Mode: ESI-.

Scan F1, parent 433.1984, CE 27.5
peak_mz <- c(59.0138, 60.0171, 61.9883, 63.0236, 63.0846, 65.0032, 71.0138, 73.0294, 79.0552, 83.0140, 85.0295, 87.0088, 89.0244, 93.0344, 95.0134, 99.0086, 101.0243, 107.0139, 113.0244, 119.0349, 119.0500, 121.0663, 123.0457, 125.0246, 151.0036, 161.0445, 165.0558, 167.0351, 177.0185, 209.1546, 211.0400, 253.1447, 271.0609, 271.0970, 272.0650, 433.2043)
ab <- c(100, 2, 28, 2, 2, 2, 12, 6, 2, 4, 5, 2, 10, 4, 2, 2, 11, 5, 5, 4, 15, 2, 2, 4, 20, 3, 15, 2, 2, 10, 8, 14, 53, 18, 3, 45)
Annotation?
Best ion formula, uncertain: C22H29N2O7-. Estimated probability 0.58.
Peaks: 59.0138 = C2H3O2-; 71.0138 = C3H3O2-; 73.0294 = C3H5O2-; 85.0295 = C4H5O2-; 89.0244 = C3H5O3-; 101.0243 = C4H5O3-; 113.0244 = C5H5O3-; 119.0500 = C8H7O-; 165.0558 = C9H9O3-; 209.1546 = C13H21O2-; 211.0400 = C13H7O3-; 253.1447 = C14H21O4-; 271.0609 = C15H11O5-; 271.0970 = C16H15O4-

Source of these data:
Organism listed for the study: Ardisia japonica
Mass spectrometer: Q Exactive
Title: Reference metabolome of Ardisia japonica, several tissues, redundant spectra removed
